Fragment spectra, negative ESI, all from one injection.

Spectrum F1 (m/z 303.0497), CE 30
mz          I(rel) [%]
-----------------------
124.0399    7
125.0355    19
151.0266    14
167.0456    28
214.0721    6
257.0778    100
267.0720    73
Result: C10H12ClN4O5-; most likely C10H12N4O5 as [M+Cl]-. No structure assigned. Likely class: Purine nucleosides. Another ion of the same compound would help confirm this. (p = 0.93) The spectrum may be mixed. RT 73 s.
Peak assignments: 124.0399 C6H6NO2- | 125.0355 C5H5N2O2- | 151.0266 C5H3N4O2- | 167.0456 C7H7N2O3- | 214.0721 C9H12NO5- loss of CClN3 | 267.0720 C10H11N4O5- loss of HCl

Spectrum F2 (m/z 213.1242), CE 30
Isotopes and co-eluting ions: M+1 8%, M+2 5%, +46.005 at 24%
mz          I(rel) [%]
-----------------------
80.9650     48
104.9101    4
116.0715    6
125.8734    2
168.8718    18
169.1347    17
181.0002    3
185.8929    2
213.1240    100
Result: The ion is C10H17N2O3-. RT 73 s.

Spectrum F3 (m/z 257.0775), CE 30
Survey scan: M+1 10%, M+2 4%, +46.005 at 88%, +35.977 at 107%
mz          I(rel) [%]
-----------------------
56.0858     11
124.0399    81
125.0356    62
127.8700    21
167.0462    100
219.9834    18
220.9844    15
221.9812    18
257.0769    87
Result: [M-H]- of C10H14N2O6; best candidate, uncertain: 5-Methyluridine, Cc1cn(C2OC(CO)C(O)C2O)c(=O)[nH]c1=O. Likely class: Pyrimidine nucleosides. (p = 0.57). RT 73 s.
Candidates for C10H14N2O6 [M-H]-, with the chance of each: 5-Methyluridine, Cc1cn(C2OC(CO)C(O)C2O)c(=O)[nH]c1=O, p=0.57 | Cc1cn(C2OCC(O)(CO)C2O)c(=O)[nH]c1=O, p=0.05 | Cc1cn(C2(O)COC(CO)C2O)c(=O)[nH]c1=O, p=0.03 | 5-methyl-1-(3,4,5-trihydroxyoxan-2-yl)pyrimidine-2,4-dione, Cc1cn(C2OCC(O)C(O)C2O)c(=O)[nH]c1=O, p=0.03 | Cc1c(C2OC(CO)C(O)C2O)[nH]c(=O)[nH]c1=O, p=0.03 | not listed, p=0.29
Peak assignments: 124.0399 C6H6NO2- | 125.0356 C5H5N2O2- | 167.0462 C7H7N2O3- loss of C3H6O3 | 257.0769 C10H13N2O6- precursor

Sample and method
Organism: Mus musculus
Instrument: Thermo Orbitrap Exploris 120
Treatment: saline control (gavage)
Dose: 0 mg/kg
Time: 8 weeks
Strain: C57BL/6J
Extract: 80% methanol-water
Material: ileal contents
Title: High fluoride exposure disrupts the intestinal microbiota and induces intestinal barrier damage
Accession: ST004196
